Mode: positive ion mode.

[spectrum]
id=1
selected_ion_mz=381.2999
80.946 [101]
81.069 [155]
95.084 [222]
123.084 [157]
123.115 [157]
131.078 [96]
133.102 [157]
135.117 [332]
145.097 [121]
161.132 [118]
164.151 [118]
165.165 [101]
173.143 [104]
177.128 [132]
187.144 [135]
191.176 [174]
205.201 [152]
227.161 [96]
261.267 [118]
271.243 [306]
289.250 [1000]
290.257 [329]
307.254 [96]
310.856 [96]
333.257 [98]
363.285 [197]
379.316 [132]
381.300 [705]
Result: The ion is C23H41O4+. A better scan would help confirm this. Some main peaks are unassigned, so the spectrum may be mixed. It comes off at 6.9 min.

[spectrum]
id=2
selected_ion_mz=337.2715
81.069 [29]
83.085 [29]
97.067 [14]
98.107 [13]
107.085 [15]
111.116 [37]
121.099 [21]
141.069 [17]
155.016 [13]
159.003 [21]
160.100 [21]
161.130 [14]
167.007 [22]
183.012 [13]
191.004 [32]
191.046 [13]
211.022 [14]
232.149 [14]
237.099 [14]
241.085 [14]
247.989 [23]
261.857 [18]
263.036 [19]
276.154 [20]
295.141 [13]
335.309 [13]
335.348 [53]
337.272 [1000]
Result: Tentative composition C21H37O3+. A better scan would help confirm this. It comes off at 7.2 min.

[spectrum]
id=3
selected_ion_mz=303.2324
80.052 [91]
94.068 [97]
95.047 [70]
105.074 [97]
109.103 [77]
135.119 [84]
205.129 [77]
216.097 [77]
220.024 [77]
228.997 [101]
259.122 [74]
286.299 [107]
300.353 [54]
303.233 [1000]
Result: Tentative composition C20H31O2+. A better scan would help confirm this. It comes off at 7.2 min.

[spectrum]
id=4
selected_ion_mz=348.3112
75.041 [42]
81.068 [112]
83.085 [140] [C6H11+]
85.067 [42]
85.102 [115]
95.088 [68]
97.101 [53] [C7H13+]
109.102 [71]
112.029 [85]
123.078 [40]
131.003 [74]
137.135 [64]
155.180 [63]
165.171 [62]
221.224 [76] [C16H29+]
231.123 [38]
239.236 [899] [C16H31O+]
240.240 [199]
257.250 [93]
295.201 [45]
313.201 [132]
313.273 [1000] [C19H37O3+ (loss of H2O + NH3)]
314.274 [248]
331.217 [290]
331.281 [218]
332.221 [125]
332.287 [47]
346.247 [64]
Result: A weak lead: MG 16:0, C19H38O4, [M+NH4]+. A better scan would help confirm this. Estimated probability 0.52. It comes off at 7.1 min.

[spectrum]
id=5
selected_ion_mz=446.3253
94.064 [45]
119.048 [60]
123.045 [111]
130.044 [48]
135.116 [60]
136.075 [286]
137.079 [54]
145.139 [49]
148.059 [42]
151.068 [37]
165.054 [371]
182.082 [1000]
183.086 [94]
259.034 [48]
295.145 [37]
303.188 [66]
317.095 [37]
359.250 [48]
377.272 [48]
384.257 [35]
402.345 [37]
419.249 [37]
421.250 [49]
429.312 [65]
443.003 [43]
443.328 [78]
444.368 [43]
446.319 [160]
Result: The ion is C27H44NO4+. A better scan would help confirm this. It comes off at 6.9 min.

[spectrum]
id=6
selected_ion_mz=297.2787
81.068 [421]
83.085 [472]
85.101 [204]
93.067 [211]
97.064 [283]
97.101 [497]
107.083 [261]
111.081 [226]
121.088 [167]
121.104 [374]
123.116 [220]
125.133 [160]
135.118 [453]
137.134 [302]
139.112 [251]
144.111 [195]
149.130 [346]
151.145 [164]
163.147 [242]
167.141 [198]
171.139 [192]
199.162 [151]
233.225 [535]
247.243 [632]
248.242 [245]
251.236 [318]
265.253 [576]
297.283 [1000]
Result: Losses from the precursor: CH4O to 265.253, C2H6O to 251.236. Low-mass fragments fit 139.112 C9H15O+, 123.116 C9H15+, 97.101 C7H13+, 85.101 C6H13+, 83.085 C6H11+. Formula: undetermined. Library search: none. It comes off at 7.2 min.

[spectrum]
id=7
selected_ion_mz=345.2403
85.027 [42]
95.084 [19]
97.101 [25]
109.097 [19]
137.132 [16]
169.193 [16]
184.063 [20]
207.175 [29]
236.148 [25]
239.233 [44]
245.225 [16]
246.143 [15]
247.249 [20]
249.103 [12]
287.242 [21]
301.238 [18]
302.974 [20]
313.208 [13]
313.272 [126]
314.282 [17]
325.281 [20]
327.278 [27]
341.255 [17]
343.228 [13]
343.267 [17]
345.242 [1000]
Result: Low-mass fragments fit 137.132 C10H17+, 97.101 C7H13+. Formula: undetermined. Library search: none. It comes off at 7.1 min.

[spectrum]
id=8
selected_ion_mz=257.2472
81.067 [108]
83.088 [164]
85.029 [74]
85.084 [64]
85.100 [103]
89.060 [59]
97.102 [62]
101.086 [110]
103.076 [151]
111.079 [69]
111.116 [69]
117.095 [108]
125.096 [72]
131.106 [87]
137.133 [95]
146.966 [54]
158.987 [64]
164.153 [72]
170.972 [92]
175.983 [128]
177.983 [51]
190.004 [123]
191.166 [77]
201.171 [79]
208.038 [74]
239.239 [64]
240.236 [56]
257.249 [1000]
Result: Low-mass fragments fit 111.116 C8H15+, 103.076 C5H11O2+, 97.102 C7H13+, 89.060 C4H9O2+, 85.100 C6H13+. Commonly read as 89.060 (polyethylene glycol unit), though other structures fit. Formula: undetermined. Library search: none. It comes off at 7.1 min.

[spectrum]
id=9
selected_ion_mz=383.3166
79.055 [55] [C6H7+]
81.068 [75]
83.088 [67]
85.029 [54] [C4H5O2+]
91.031 [58]
107.087 [110]
109.099 [69]
118.085 [55]
122.107 [57]
123.117 [142] [C9H15+]
135.112 [65]
137.131 [55] [C10H17+]
149.132 [130] [C11H17+]
151.147 [84] [C11H19+]
165.127 [67] [C11H17O+]
165.165 [74]
207.211 [55] [C15H27+]
231.213 [76]
273.254 [300]
274.255 [67]
291.266 [1000] [C20H35O+ (loss of C3H8O3)]
292.269 [269]
337.198 [62]
365.308 [303]
366.310 [173]
381.225 [91]
381.287 [324]
383.315 [163] [C23H43O4+ (precursor)]
Result: A weak lead: MG 20:2, C23H42O4, [M+H]+. Estimated probability 0.64. It comes off at 7.2 min.

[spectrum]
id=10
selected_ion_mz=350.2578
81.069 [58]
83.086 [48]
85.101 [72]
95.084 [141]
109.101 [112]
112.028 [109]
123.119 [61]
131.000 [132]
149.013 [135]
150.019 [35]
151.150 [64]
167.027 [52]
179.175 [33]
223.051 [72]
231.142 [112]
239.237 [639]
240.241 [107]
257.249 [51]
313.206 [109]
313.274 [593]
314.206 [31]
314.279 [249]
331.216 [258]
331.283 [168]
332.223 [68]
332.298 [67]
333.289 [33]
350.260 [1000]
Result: Low-mass fragments fit 109.101 C8H13+, 95.084 C7H11+, 85.101 C6H13+, 83.086 C6H11+, 81.069 C6H9+. Formula: undetermined. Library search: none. It comes off at 7.1 min.

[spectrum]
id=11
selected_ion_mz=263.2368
81.070 [171] [C6H9+]
83.085 [91] [C6H11+]
93.070 [57] [C7H9+]
95.086 [192]
97.066 [49]
97.102 [46]
107.086 [69] [C8H11+]
109.100 [171] [C8H13+]
111.081 [49] [C7H11O+]
119.085 [33] [C9H11+]
121.102 [117] [C9H13+]
123.116 [113] [C9H15+]
133.100 [46] [C10H13+]
135.116 [125] [C10H15+]
137.131 [53]
141.130 [34]
149.132 [44] [C11H17+]
153.126 [35] [C10H17O+]
161.135 [56]
165.162 [60]
175.147 [45] [C13H19+ (loss of C5H12O)]
179.178 [76] [C13H23+ (loss of C5H8O)]
189.167 [75]
219.208 [42]
245.226 [261] [C18H29+ (loss of H2O)]
246.231 [38]
247.245 [138]
263.237 [1000] [C18H31O+ (precursor)]
Result: The ion is C18H31O+. Class: Fatty Acyls. Estimated probability 1.00. It comes off at 7.2 min.

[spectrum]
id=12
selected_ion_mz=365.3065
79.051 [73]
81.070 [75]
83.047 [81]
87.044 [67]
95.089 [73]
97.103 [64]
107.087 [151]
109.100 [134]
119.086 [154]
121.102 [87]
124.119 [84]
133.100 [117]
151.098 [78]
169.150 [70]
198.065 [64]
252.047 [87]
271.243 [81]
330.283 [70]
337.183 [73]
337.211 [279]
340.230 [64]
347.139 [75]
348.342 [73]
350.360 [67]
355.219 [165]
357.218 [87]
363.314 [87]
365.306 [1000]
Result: Tentative composition C23H41O3+. A better scan would help confirm this. It comes off at 7.2 min.

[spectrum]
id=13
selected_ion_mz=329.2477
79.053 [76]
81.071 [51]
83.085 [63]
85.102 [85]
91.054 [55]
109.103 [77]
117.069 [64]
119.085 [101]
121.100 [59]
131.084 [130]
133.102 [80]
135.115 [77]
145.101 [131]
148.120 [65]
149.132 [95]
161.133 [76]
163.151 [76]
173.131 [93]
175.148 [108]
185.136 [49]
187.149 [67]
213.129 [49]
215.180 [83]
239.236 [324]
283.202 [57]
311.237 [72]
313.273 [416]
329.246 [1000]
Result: The ion is C22H33O2+. It comes off at 7.0 min.

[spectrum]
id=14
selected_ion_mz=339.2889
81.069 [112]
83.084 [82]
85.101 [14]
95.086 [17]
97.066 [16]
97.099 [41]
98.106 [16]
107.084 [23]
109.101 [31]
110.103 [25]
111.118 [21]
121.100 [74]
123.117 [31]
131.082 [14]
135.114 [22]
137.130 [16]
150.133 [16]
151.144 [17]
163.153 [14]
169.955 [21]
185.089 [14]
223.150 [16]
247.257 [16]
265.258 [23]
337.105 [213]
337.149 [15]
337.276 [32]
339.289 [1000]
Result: The ion is C21H39O3+. A better scan would help confirm this. It comes off at 7.1 min.

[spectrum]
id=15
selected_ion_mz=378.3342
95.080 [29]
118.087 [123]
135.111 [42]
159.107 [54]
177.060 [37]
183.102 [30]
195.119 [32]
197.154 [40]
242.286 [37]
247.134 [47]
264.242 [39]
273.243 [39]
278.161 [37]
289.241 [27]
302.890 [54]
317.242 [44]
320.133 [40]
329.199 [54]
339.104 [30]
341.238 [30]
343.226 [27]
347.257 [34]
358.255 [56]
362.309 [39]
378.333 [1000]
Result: The ion is C22H45NNaO2+. Another ion of the same compound would help confirm this. It comes off at 7.0 min.

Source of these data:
Organism or sample type: Homo sapiens
Mass spectrometer: impact
Study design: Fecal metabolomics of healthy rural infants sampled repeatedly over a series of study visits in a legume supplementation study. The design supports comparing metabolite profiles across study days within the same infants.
Time: day 2
Method: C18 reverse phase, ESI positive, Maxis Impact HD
Material: feces
Clinical group: healthy
Extract: ethanol-water (9:1)
Data set: Malawi Legume Study
